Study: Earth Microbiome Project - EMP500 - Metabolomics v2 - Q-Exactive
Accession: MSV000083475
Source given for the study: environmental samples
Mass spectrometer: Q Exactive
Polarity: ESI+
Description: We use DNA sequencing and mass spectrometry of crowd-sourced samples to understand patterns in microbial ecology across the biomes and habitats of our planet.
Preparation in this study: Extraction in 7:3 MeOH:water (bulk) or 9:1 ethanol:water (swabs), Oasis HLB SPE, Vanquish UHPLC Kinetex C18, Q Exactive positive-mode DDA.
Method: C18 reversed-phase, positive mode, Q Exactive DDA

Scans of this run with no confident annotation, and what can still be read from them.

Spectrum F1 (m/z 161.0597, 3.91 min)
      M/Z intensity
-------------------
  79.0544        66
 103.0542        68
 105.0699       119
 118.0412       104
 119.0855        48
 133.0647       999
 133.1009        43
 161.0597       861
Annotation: Ion C10H9O2+, likely [M+H-H2O]+ of C10H10O3; structure open. Estimated probability 0.81.
Peak assignments: 79.0544: C6H7+ loss of C4H2O2; 103.0542: C8H7+ loss of C2H2O2; 105.0699: C8H9+ loss of C2O2; 118.0412: C8H6O+•; 133.0647: C9H9O+ loss of CO; 161.0597: precursor
Chance of each structure for C10H10O3 [M+H-H2O]+: 3-Methoxycinnamic acid, COc1cccc(C=CC(=O)O)c1, p=0.10; none of these, p=0.90

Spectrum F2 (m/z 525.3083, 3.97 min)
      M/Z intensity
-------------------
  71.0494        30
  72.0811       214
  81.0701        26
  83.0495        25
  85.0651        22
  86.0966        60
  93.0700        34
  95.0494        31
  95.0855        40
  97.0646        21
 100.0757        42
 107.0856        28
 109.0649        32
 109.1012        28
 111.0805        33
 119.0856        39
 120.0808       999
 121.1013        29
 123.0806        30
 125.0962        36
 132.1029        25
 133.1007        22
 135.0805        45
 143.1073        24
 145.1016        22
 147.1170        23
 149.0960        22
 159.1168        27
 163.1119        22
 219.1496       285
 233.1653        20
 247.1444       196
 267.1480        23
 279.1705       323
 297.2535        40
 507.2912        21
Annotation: Ion C29H41N4O5+, likely [M+H]+ of C29H40N4O5; structure open. Estimated probability 0.88.
Peak assignments: 72.0811: C4H10N+; 86.0966: C5H12N+; 95.0855: C7H11+; 100.0757: C5H10NO+; 120.0808: C8H10N+; 219.1496: C13H19N2O+; 247.1444: C14H19N2O2+; 279.1705: C15H23N2O3+; 297.2535: C17H33N2O2+

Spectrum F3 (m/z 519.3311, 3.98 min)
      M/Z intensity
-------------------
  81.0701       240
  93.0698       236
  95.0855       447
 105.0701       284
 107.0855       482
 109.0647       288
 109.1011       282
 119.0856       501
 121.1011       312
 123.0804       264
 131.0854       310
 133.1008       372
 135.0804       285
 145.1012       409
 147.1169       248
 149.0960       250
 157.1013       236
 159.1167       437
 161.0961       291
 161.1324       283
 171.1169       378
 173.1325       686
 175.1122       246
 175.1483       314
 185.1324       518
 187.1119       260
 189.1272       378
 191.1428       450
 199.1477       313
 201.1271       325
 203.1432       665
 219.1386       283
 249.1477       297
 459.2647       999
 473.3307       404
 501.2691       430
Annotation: Ion C30H47O7+, likely [M+H]+ of C30H46O7; structure open. Estimated probability 0.87.
Peak assignments: 81.0701: C6H9+; 93.0698: C7H9+; 95.0855: C7H11+; 105.0701: C8H9+; 107.0855: C8H11+; 109.0647: C7H9O+; 109.1011: C8H13+; 119.0856: C9H11+; 149.0960: C10H13O+; 161.0961: C11H13O+; 171.1169: C13H15+; 175.1122: C12H15O+; 175.1483: C13H19+; 185.1324: C14H17+; 187.1119: C13H15O+; 189.1272: C13H17O+; 191.1428: C13H19O+; 199.1477: C15H19+; 201.1271: C14H17O+; 203.1432: C14H19O+; 219.1386: C14H19O2+; 249.1477: C15H21O3+

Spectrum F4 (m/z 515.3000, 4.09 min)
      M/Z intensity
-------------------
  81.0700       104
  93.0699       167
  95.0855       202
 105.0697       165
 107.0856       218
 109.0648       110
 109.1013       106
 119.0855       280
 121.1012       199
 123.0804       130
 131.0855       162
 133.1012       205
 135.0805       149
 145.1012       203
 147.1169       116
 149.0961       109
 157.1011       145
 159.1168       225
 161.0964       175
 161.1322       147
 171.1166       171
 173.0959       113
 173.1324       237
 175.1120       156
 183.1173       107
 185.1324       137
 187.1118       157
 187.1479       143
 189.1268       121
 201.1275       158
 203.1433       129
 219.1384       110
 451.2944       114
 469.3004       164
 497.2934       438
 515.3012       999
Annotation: Ion formula C30H43O7+; adduct and structure open. Estimated probability 1.00.
Peak assignments: 81.0700: C6H9+; 93.0699: C7H9+; 95.0855: C7H11+; 105.0697: C8H9+; 107.0856: C8H11+; 109.0648: C7H9O+; 109.1013: C8H13+; 119.0855: C9H11+; 149.0961: C10H13O+; 161.0964: C11H13O+; 171.1166: C13H15+; 173.0959: C12H13O+; 175.1120: C12H15O+; 183.1173: C14H15+; 185.1324: C14H17+; 187.1118: C13H15O+; 187.1479: C14H19+; 189.1268: C13H17O+; 201.1275: C14H17O+; 203.1433: C14H19O+; 219.1384: C14H19O2+; 515.3012: precursor

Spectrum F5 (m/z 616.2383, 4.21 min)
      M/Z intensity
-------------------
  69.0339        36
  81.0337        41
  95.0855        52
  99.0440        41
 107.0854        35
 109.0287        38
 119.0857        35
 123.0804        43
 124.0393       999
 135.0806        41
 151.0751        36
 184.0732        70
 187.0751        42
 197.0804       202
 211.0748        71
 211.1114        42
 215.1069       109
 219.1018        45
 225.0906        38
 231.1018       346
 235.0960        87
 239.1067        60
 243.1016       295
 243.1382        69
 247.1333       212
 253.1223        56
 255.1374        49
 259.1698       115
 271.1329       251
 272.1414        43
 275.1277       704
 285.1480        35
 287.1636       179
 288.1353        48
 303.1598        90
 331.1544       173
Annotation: Fragments with one fitting formula: 124.0393 C6H6NO2+, 95.0855 C7H11+. Candidate ion formulas, none certain: C31H38NO12+ (100% of fragment height).

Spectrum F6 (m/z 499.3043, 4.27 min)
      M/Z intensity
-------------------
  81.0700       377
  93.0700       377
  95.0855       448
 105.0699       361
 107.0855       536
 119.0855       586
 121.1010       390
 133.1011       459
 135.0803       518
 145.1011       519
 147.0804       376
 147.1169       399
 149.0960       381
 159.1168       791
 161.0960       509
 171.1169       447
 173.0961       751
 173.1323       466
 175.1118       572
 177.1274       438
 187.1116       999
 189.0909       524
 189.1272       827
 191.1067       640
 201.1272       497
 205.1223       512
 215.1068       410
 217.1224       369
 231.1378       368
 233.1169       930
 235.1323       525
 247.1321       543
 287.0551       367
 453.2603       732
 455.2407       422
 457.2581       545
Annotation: Tentative composition C30H43O6+. This scan alone may not settle the call. Estimated probability 0.90.
Peak assignments: 81.0700: C6H9+; 93.0700: C7H9+; 95.0855: C7H11+; 105.0699: C8H9+; 107.0855: C8H11+; 119.0855: C9H11+; 147.0804: C10H11O+; 149.0960: C10H13O+; 161.0960: C11H13O+; 171.1169: C13H15+; 173.0961: C12H13O+; 175.1118: C12H15O+; 177.1274: C12H17O+; 187.1116: C13H15O+; 189.0909: C12H13O2+; 189.1272: C13H17O+; 191.1067: C12H15O2+; 201.1272: C14H17O+; 205.1223: C13H17O2+; 215.1068: C14H15O2+; 217.1224: C14H17O2+; 231.1378: C15H19O2+; 233.1169: C14H17O3+; 235.1323: C14H19O3+; 247.1321: C15H19O3+; 287.0551: C15H11O6+; 457.2581: C27H37O6+ loss of C3H6

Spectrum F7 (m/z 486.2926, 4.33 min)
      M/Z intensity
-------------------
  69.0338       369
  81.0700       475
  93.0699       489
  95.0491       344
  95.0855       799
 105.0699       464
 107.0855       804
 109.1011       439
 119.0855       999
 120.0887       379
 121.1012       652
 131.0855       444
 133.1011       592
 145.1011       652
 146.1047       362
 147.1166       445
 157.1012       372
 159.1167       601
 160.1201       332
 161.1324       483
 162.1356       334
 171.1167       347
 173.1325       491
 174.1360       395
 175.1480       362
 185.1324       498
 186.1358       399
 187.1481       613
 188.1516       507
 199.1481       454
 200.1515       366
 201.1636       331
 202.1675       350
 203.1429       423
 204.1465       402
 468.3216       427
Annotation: Tentative composition C29H41O6+. The selected precursor is its M+1 isotope peak. Estimated probability 0.88.

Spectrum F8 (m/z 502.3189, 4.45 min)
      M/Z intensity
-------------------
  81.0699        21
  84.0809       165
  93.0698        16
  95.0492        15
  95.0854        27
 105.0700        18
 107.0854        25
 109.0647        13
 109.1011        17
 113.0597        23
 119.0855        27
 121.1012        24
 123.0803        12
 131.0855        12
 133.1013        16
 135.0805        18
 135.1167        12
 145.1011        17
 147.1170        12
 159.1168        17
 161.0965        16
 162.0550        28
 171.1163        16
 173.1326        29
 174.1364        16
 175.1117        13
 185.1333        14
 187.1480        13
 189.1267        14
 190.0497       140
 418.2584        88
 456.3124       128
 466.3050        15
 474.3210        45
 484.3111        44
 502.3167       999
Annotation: Losses from the precursor: CH2O2 to 456.3124. Fragments with one fitting formula: 171.1163 C13H15+, 119.0855 C9H11+, 113.0597 C6H9O2+, 109.1011 C8H13+, 109.0647 C7H9O+, 107.0854 C8H11+, 105.0700 C8H9+, 95.0854 C7H11+, 95.0492 C6H7O+, 93.0698 C7H9+, 84.0809 C5H10N+, 81.0699 C6H9+.

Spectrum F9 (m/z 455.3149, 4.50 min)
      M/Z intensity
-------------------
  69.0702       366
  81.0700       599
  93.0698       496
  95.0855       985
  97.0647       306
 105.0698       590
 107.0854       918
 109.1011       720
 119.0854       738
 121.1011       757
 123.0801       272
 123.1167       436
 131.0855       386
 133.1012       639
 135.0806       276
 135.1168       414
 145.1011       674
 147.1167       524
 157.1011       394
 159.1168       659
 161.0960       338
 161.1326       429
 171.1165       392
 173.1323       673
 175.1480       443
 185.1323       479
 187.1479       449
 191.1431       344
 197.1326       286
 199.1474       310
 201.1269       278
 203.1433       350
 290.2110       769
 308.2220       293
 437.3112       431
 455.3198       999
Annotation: Fragments with one fitting formula: 171.1165 C13H15+, 119.0854 C9H11+, 109.1011 C8H13+, 107.0854 C8H11+, 105.0698 C8H9+, 97.0647 C6H9O+, 95.0855 C7H11+, 93.0698 C7H9+, 81.0700 C6H9+, 69.0702 C5H9+.

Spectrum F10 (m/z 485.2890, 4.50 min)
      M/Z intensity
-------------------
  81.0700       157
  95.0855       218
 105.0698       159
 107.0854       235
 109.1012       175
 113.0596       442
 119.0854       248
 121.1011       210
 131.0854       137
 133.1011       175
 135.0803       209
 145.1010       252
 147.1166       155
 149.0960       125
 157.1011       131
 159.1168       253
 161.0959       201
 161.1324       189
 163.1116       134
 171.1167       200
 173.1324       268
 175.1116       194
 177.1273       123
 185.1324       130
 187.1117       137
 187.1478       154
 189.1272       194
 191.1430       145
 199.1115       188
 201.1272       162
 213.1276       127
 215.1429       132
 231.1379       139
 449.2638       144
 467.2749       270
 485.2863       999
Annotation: Fragments with one fitting formula: 171.1167 C13H15+, 163.1116 C11H15O+, 149.0960 C10H13O+, 119.0854 C9H11+, 113.0596 C6H9O2+, 109.1012 C8H13+, 107.0854 C8H11+, 105.0698 C8H9+, 95.0855 C7H11+, 81.0700 C6H9+.

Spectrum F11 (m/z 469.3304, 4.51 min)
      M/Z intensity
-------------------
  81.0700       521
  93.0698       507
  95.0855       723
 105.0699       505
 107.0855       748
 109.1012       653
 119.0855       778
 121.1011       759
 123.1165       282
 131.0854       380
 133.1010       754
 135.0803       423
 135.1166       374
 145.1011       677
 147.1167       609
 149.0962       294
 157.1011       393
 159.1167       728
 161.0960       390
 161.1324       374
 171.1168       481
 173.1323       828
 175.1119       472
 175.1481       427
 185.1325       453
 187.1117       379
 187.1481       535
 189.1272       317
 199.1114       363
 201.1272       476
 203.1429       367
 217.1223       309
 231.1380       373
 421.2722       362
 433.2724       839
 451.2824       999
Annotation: Tentative composition C30H45O4+. Likely class: Prenol lipids. Estimated probability 0.85.
Peak assignments: 81.0700: C6H9+; 93.0698: C7H9+; 95.0855: C7H11+; 105.0699: C8H9+; 107.0855: C8H11+; 109.1012: C8H13+; 119.0855: C9H11+; 149.0962: C10H13O+; 161.0960: C11H13O+; 171.1168: C13H15+; 175.1119: C12H15O+; 175.1481: C13H19+; 185.1325: C14H17+; 187.1117: C13H15O+; 187.1481: C14H19+; 189.1272: C13H17O+; 199.1114: C14H15O+; 201.1272: C14H17O+; 203.1429: C14H19O+; 217.1223: C14H17O2+; 231.1380: C15H19O2+

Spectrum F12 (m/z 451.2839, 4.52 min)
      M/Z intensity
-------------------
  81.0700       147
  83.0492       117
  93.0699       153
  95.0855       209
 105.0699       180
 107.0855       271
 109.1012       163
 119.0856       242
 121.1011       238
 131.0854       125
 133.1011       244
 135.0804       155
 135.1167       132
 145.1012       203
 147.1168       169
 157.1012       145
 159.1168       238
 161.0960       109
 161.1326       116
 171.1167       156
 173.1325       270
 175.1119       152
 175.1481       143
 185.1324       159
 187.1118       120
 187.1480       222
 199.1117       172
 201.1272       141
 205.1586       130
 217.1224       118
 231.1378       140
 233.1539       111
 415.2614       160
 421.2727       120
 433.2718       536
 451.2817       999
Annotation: Ion formula C29H39O4+; adduct and structure open. Estimated probability 0.99.
Peak assignments: 81.0700: C6H9+; 83.0492: C5H7O+; 93.0699: C7H9+; 95.0855: C7H11+; 105.0699: C8H9+; 107.0855: C8H11+; 109.1012: C8H13+; 119.0856: C9H11+; 161.0960: C11H13O+; 171.1167: C13H15+; 175.1119: C12H15O+; 175.1481: C13H19+; 185.1324: C14H17+; 187.1118: C13H15O+; 187.1480: C14H19+; 199.1117: C14H15O+; 201.1272: C14H17O+; 205.1586: C14H21O+; 217.1224: C14H17O2+; 231.1378: C15H19O2+; 233.1539: C15H21O2+; 421.2727: C28H37O3+ loss of CH2O; 451.2817: precursor

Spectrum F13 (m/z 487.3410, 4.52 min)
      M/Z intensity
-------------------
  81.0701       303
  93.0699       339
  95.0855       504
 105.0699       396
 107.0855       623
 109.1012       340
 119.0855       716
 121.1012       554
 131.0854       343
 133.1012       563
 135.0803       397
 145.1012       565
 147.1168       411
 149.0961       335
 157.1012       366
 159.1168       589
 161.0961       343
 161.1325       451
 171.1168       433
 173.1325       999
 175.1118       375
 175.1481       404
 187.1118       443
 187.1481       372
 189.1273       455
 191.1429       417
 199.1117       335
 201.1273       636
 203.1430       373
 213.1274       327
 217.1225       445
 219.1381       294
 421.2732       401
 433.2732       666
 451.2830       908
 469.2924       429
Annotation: Tentative composition C30H47O5+. Estimated probability 0.82.
Peak assignments: 81.0701: C6H9+; 93.0699: C7H9+; 95.0855: C7H11+; 105.0699: C8H9+; 107.0855: C8H11+; 109.1012: C8H13+; 119.0855: C9H11+; 149.0961: C10H13O+; 161.0961: C11H13O+; 171.1168: C13H15+; 175.1118: C12H15O+; 175.1481: C13H19+; 187.1118: C13H15O+; 187.1481: C14H19+; 189.1273: C13H17O+; 191.1429: C13H19O+; 199.1117: C14H15O+; 201.1273: C14H17O+; 203.1430: C14H19O+; 213.1274: C15H17O+; 217.1225: C14H17O2+; 219.1381: C14H19O2+; 421.2732: C28H37O3+ loss of C2H10O2
Chance of each structure for C30H46O5 [M+H]+: 11-Anhydro-16-oxoalisol A, CC(CC(O)C(O)C(C)(C)O)C1=C2C=CC3C4(C)CCC(=O)C(C)(C)C4CCC3(C)C2(C)CC1=O, p=0.34; none of these, p=0.66

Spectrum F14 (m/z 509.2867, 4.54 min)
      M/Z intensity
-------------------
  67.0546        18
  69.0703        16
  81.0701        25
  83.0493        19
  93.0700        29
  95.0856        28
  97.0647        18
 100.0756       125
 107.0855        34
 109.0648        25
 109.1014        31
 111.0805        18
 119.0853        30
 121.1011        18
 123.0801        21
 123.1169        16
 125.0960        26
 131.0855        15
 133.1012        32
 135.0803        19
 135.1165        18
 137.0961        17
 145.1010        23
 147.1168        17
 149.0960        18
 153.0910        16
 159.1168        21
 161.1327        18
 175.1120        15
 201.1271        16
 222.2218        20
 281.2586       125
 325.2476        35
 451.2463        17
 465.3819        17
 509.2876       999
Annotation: Tentative composition C29H42NaO6+. This ion alone may not settle the call. Estimated probability 0.61.
Peak assignments: 67.0546: C5H7+; 69.0703: C5H9+; 81.0701: C6H9+; 83.0493: C5H7O+; 93.0700: C7H9+; 95.0856: C7H11+; 97.0647: C6H9O+; 107.0855: C8H11+; 109.0648: C7H9O+; 109.1014: C8H13+; 111.0805: C7H11O+; 119.0853: C9H11+; 125.0960: C8H13O+; 137.0961: C9H13O+; 149.0960: C10H13O+; 153.0910: C9H13O2+; 175.1120: C12H15O+; 201.1271: C14H17O+; 451.2463: C26H36NaO5+ loss of C3H6O; 509.2876: precursor

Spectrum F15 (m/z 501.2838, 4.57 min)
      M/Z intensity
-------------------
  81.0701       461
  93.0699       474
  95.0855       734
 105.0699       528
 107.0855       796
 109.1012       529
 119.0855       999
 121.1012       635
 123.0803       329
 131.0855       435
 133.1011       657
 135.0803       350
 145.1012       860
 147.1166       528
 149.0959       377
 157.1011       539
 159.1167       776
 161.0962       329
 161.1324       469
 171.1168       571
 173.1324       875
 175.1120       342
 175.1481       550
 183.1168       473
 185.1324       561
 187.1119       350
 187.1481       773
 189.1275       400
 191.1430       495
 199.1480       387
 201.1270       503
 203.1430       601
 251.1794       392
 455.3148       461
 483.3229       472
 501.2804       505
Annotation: Tentative composition C27H42NaO7+. This ion alone may not settle the call. Estimated probability 0.72.
Peak assignments: 81.0701: C6H9+; 93.0699: C7H9+; 95.0855: C7H11+; 105.0699: C8H9+; 107.0855: C8H11+; 109.1012: C8H13+; 119.0855: C9H11+; 149.0959: C10H13O+; 161.0962: C11H13O+; 171.1168: C13H15+; 175.1120: C12H15O+; 175.1481: C13H19+; 183.1168: C14H15+; 185.1324: C14H17+; 187.1119: C13H15O+; 187.1481: C14H19+; 189.1275: C13H17O+; 191.1430: C13H19O+; 199.1480: C15H19+; 201.1270: C14H17O+; 203.1430: C14H19O+; 251.1794: C19H23+; 501.2804: precursor
